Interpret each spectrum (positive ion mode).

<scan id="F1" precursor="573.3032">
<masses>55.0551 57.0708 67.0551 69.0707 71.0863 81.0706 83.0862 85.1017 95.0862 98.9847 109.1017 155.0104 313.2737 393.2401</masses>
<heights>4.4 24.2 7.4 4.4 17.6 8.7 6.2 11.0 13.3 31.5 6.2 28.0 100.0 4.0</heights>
<assignment>"C4H7+" "C4H9+" "C5H7+" "C5H9+" "C5H11+" "C6H9+" "C6H11+" "C6H13+" "C7H11+" "H4O4P+" "C8H13+" "C3H8O5P+" "C19H37O3+" "C19H38O6P+"</assignment>
</scan>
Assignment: Probably LPI 16:0, C25H49O12P, as [M+H]+. CE 27.5.

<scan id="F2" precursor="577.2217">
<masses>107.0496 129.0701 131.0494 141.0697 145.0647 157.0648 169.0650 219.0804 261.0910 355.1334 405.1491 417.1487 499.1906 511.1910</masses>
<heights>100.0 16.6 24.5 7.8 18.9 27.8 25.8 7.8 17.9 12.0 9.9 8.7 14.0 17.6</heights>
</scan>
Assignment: By mass alone: 157.0648 C11H9O+, 145.0647 C10H9O+, 129.0701 C10H9+, 107.0496 C7H7O+. CE 27.5.

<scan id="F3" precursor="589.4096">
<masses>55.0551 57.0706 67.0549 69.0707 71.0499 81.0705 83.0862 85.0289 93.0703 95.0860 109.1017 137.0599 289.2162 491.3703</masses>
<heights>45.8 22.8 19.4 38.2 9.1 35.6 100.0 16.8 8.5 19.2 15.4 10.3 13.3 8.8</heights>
<assignment>"C4H7+" "C4H9+" "C5H7+" "C5H9+" "C4H7O+" "C6H9+" "C6H11+" "C4H5O2+" "C7H9+" "C7H11+" "C8H13+" "C8H9O2+" "C19H29O2+" ""</assignment>
</scan>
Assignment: C35H57O7+; most likely C35H56O7 as [M+H]+. No structure assigned. CE 27.5.
Possible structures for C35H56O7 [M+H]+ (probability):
- 34% CCC(C=CC(C)C1CCC2C3C(=O)C=C4CC(OC5OC(CO)C(O)C(O)C5O)CCC4(C)C3CCC12C)C(C)C
- 66% something else

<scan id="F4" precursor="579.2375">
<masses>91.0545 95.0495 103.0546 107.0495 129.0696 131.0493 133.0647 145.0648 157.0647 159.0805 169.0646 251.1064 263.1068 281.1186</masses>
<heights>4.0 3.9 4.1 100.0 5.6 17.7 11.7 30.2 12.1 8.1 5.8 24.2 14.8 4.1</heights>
<assignment>"C7H7+" "" "C8H7+" "C7H7O+" "C10H9+" "C9H7O+" "C9H9O+" "C10H9O+" "C11H9O+" "C11H11O+" "C12H9O+" "C17H15O2+" "C18H15O2+" "C18H17O3+"</assignment>
</scan>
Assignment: Best ion formula, uncertain: C36H35O7+. CE 27.5.

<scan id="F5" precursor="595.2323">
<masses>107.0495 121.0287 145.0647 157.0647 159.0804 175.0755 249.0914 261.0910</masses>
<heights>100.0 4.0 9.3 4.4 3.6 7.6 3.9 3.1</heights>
<assignment>"C7H7O+" "C7H5O2+" "C10H9O+" "C11H9O+" "" "C11H11O2+" "" ""</assignment>
</scan>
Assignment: Best ion formula, uncertain: C36H35O8+. CE 27.5.

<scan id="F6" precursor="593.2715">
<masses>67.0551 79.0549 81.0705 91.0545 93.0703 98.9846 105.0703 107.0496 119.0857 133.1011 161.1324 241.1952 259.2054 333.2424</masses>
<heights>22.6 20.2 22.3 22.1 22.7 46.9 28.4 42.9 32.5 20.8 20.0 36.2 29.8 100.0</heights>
<assignment>"C5H7+" "C6H7+" "C6H9+" "C7H7+" "C7H9+" "H4O4P+" "C8H9+" "C7H7O+" "C9H11+" "C10H13+" "C12H17+" "C18H25+" "C18H27O+" "C21H33O3+"</assignment>
</scan>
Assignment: Probably LPI 18:4, C27H45O12P, as [M+H]+. CE 27.5.

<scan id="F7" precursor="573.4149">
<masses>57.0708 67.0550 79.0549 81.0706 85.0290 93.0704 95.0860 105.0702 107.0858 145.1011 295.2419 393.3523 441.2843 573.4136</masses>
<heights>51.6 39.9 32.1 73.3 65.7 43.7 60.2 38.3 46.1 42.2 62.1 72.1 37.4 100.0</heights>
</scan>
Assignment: Ranked ion formulas (unconfirmed): C35H57O6+, score 0.84. If C35H57O6+: fragments: 393.3523 C29H45+, 295.2419 C22H31+, 145.1011 C11H13+, 107.0858 C8H11+, 105.0702 C8H9+, 95.0860 C7H11+, 93.0704 C7H9+, 85.0290 C4H5O2+, 81.0706 C6H9+, 79.0549 C6H7+, 67.0550 C5H7+, 57.0708 C4H9+. Precursor loses C6H12O6 to 393.3523. CE 27.5.

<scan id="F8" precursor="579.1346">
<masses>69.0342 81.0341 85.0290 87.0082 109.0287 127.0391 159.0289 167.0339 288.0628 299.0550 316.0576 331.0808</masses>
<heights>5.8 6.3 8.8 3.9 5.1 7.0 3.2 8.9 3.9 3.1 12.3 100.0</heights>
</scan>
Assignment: C26H27O15+; most likely C26H26O15 as [M+H]+. No structure assigned. CE 27.5.

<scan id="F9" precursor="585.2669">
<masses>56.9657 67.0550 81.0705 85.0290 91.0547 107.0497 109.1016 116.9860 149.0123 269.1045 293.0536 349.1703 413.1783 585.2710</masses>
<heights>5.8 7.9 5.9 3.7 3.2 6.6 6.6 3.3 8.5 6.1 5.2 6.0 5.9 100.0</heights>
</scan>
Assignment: By mass alone: 109.1016 C8H13+, 107.0497 C7H7O+, 91.0547 C7H7+, 85.0290 C4H5O2+, 81.0705 C6H9+. Possible markers: 91.0547 (benzyl or tropylium). CE 27.5.

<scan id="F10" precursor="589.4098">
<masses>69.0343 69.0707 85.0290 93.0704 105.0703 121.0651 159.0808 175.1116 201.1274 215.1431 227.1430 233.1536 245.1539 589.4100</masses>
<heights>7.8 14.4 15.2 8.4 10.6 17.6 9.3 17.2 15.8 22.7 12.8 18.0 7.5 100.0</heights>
<assignment>"C4H5O+" "C5H9+" "C4H5O2+" "C7H9+" "C8H9+" "C8H9O+" "C11H11O+" "C12H15O+" "C14H17O+" "C15H19O+" "C16H19O+" "C15H21O2+" "C16H21O2+" "C35H57O7+ precursor"</assignment>
</scan>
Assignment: Best ion formula, uncertain: C35H57O7+. CE 27.5.

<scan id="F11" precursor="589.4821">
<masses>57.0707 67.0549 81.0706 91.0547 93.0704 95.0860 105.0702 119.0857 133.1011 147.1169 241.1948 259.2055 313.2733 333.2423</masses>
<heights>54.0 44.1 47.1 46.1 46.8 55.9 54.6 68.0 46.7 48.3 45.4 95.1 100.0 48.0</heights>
<assignment>"C4H9+" "C5H7+" "C6H9+" "C7H7+" "C7H9+" "C7H11+" "C8H9+" "C9H11+" "C10H13+" "C11H15+" "C18H25+" "C18H27O+" "" "C21H33O3+"</assignment>
</scan>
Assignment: Ion formula C37H65O5+; adduct and structure open. Class: Glycerolipids. CE 27.5.

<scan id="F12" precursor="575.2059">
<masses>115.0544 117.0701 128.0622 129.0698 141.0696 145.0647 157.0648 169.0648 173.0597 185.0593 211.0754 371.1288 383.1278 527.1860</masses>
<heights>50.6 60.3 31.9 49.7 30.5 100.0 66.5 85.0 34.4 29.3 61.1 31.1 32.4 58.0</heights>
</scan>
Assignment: Ranked ion formulas (unconfirmed): C28H35N2O9S+, score 0.61. Top candidate: [M+H]+ of C28H34N2O9S. If C28H35N2O9S+: main product ions: 527.1860 C27H31N2O7S+, 371.1288 C16H23N2O6S+, 173.0597 C11H9O2+, 157.0648 C11H9O+, 145.0647 C10H9O+, 141.0696 C11H9+, 129.0698 C10H9+, 117.0701 C9H9+, 115.0544 C9H7+. CE 27.5.

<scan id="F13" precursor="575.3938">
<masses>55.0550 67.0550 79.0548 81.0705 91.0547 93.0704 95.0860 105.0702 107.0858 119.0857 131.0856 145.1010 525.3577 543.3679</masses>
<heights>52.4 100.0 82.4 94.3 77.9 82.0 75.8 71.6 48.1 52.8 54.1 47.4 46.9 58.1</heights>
<assignment>"C4H7+" "C5H7+" "C6H7+" "C6H9+" "C7H7+" "C7H9+" "C7H11+" "C8H9+" "C8H11+" "C9H11+" "C10H11+" "C11H13+" "C33H49O5+ loss of CH6O2" "C33H51O6+ loss of CH4O"</assignment>
</scan>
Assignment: C34H55O7+; most likely C34H54O7 as [M+H]+. No structure assigned. CE 27.5.

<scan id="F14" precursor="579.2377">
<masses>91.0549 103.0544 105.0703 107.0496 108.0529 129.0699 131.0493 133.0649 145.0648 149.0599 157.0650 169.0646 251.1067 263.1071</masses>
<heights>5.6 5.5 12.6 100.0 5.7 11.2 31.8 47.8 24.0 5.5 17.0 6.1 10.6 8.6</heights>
<assignment>"C7H7+" "C8H7+" "C8H9+" "C7H7O+" "" "C10H9+" "C9H7O+" "C9H9O+" "C10H9O+" "C9H9O2+" "C11H9O+" "C12H9O+" "C17H15O2+" "C18H15O2+"</assignment>
</scan>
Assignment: Best ion formula, uncertain: C36H35O7+. CE 27.5.

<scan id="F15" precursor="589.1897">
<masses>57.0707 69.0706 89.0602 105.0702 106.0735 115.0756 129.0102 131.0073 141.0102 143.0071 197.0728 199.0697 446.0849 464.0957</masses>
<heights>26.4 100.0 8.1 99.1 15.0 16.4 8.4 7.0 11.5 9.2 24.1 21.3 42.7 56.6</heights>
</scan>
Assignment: By mass alone: 115.0756 C6H11O2+, 105.0702 C8H9+, 89.0602 C4H9O2+. CE 27.5.

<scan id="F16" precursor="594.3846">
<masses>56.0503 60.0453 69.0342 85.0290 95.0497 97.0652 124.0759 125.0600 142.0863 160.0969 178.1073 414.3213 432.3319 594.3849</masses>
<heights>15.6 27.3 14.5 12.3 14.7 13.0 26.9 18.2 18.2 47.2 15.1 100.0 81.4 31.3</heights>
<assignment>"C3H6N+" "C2H6NO+" "C4H5O+" "C4H5O2+" "C6H7O+" "C6H9O+" "C7H10NO+" "C7H9O2+" "C7H12NO2+" "C7H14NO3+" "C7H16NO4+" "C23H44NO5+" "C23H46NO6+" "C29H56NO11+ precursor"</assignment>
</scan>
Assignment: C29H56NO11+; most likely C29H55NO11 as [M+H]+. No structure assigned. CE 27.5.

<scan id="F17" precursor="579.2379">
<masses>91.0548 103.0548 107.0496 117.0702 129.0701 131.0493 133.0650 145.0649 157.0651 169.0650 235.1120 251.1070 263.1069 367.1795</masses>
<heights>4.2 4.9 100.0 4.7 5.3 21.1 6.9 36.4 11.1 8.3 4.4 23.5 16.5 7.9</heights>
<assignment>"C7H7+" "C8H7+" "C7H7O+" "C9H9+" "C10H9+" "C9H7O+" "C9H9O+" "C10H9O+" "C11H9O+" "C12H9O+" "C17H15O+" "C17H15O2+" "C18H15O2+" ""</assignment>
</scan>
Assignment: C36H35O7+; most likely C36H34O7 as [M+H]+. No structure assigned. CE 27.5.

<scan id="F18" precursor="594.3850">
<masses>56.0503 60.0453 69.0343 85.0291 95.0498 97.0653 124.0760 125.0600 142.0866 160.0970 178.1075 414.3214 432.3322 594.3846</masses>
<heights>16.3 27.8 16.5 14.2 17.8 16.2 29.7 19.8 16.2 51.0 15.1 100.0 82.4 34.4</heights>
<assignment>"C3H6N+" "C2H6NO+" "C4H5O+" "C4H5O2+" "C6H7O+" "C6H9O+" "C7H10NO+" "C7H9O2+" "C7H12NO2+" "C7H14NO3+" "C7H16NO4+" "C23H44NO5+" "C23H46NO6+" "C29H56NO11+ precursor"</assignment>
</scan>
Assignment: C29H56NO11+; most likely C29H55NO11 as [M+H]+. No structure assigned. CE 27.5.

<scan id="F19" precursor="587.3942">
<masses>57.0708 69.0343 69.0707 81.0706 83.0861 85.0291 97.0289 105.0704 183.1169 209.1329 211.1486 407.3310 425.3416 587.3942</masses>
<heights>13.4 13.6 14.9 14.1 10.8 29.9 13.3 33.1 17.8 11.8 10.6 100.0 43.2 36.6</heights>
<assignment>"C4H9+" "C4H5O+" "C5H9+" "C6H9+" "C6H11+" "C4H5O2+" "C5H5O2+" "C8H9+" "C14H15+" "C16H17+" "C16H19+" "C29H43O+" "C29H45O2+" "C35H55O7+ precursor"</assignment>
</scan>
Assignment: Best ion formula, uncertain: C35H55O7+. CE 27.5.

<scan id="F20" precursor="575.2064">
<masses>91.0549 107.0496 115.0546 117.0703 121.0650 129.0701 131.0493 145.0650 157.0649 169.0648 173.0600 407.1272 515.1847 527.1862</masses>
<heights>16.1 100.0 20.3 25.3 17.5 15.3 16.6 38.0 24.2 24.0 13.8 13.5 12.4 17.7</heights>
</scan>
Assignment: Ranked ion formulas (unconfirmed): C36H31O7+, score 0.69. Top candidate: [M+H]+ of C36H30O7. If C36H31O7+: peaks explained: 527.1862 C35H27O5+, 173.0600 C11H9O2+, 169.0648 C12H9O+, 157.0649 C11H9O+, 145.0650 C10H9O+, 131.0493 C9H7O+, 129.0701 C10H9+, 121.0650 C8H9O+, 117.0703 C9H9+, 115.0546 C9H7+, 107.0496 C7H7O+, 91.0549 C7H7+. CE 27.5.

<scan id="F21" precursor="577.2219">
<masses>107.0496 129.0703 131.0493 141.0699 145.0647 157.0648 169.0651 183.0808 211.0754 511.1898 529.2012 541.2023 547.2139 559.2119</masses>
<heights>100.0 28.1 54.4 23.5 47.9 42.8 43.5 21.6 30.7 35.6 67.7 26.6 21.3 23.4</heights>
<assignment>"C7H7O+" "C10H9+" "C9H7O+" "C11H9+" "C10H9O+" "C11H9O+" "C12H9O+" "C13H11O+" "C14H11O2+" "" "C35H29O5+ loss of CH4O2" "C36H29O5+ loss of 2 H2O" "C35H31O6+ loss of CH2O" "C36H31O6+ loss of H2O"</assignment>
</scan>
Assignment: Best ion formula, uncertain: C36H33O7+. CE 27.5.

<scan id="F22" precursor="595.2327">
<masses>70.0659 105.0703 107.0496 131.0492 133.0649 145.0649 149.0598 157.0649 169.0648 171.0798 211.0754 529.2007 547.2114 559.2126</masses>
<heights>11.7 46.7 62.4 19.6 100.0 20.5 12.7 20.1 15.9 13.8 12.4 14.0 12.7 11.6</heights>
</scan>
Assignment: Precursor loses 2 H2O to 559.2126. By mass alone: 157.0649 C11H9O+, 107.0496 C7H7O+, 105.0703 C8H9+. CE 27.5.

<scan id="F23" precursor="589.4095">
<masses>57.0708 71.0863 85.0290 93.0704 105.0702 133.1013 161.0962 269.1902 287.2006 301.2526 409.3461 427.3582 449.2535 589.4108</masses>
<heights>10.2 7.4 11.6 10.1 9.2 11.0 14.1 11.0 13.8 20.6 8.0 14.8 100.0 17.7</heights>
<assignment>"C4H9+" "C5H11+" "C4H5O2+" "C7H9+" "C8H9+" "C10H13+" "C11H13O+" "C19H25O+" "C19H27O2+" "C21H33O+" "" "C29H47O2+" "C25H37O7+" "C35H57O7+ precursor"</assignment>
</scan>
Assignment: Best ion formula, uncertain: C35H57O7+. CE 27.5.

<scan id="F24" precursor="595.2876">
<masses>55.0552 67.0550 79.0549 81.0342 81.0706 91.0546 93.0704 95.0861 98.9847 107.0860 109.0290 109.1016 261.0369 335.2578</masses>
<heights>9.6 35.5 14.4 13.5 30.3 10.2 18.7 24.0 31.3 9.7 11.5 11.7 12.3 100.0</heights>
<assignment>"C4H7+" "C5H7+" "C6H7+" "C5H5O+" "C6H9+" "C7H7+" "C7H9+" "C7H11+" "H4O4P+" "C8H11+" "C6H5O2+" "C8H13+" "C6H14O9P+" ""</assignment>
</scan>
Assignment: Ion formula C27H48O12P+; adduct and structure open. Class: Glycerophospholipids. CE 27.5.

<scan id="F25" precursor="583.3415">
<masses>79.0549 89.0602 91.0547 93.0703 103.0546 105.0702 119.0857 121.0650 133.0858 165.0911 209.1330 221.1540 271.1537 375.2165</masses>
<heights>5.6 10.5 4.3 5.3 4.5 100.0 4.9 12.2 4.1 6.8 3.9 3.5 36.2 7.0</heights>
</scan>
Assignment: By mass alone: 121.0650 C8H9O+, 105.0702 C8H9+, 93.0703 C7H9+, 89.0602 C4H9O2+, 79.0549 C6H7+. CE 27.5.

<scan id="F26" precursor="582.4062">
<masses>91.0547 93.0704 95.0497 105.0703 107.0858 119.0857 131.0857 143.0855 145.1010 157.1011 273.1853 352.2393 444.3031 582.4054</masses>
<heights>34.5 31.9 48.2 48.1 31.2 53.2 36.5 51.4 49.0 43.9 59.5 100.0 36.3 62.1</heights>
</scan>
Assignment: By mass alone: 143.0855 C11H11+, 131.0857 C10H11+, 119.0857 C9H11+, 107.0858 C8H11+, 105.0703 C8H9+, 95.0497 C6H7O+, 93.0704 C7H9+, 91.0547 C7H7+. Possible markers: 91.0547 (benzyl or tropylium). CE 27.5.

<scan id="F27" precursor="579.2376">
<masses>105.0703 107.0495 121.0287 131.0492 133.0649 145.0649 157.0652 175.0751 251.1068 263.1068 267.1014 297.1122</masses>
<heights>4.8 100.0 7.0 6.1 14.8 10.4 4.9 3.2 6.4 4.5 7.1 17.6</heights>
<assignment>"C8H9+" "C7H7O+" "C7H5O2+" "C9H7O+" "C9H9O+" "C10H9O+" "C11H9O+" "" "C17H15O2+" "C18H15O2+" "C17H15O3+" "C18H17O4+"</assignment>
</scan>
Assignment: Best ion formula, uncertain: C36H35O7+. CE 27.5.

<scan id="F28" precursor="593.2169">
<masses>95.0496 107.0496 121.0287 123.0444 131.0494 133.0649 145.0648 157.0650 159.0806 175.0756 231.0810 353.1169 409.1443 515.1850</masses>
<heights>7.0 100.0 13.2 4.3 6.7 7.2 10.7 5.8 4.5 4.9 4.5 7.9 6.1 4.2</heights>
<assignment>"C6H7O+" "C7H7O+" "C7H5O2+" "C7H7O2+" "C9H7O+" "C9H9O+" "C10H9O+" "C11H9O+" "C11H11O+" "C11H11O2+" "C17H11O+" "" "C27H21O4+" ""</assignment>
</scan>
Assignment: Best ion formula, uncertain: C36H33O8+. CE 27.5.

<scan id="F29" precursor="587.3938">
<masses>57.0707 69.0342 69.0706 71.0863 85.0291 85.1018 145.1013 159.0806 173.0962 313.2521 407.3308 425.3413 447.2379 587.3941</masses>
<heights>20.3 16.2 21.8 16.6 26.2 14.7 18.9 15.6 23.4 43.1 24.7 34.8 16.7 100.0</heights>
<assignment>"C4H9+" "C4H5O+" "C5H9+" "C5H11+" "C4H5O2+" "C6H13+" "C11H13+" "C11H11O+" "C12H13O+" "" "C29H43O+" "C29H45O2+" "C25H35O7+" "C35H55O7+ precursor"</assignment>
</scan>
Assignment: Ion formula C35H55O7+; adduct and structure open. CE 27.5.

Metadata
Source given for the study: Cucurbita moschata
MS platform: Q Exactive
Study: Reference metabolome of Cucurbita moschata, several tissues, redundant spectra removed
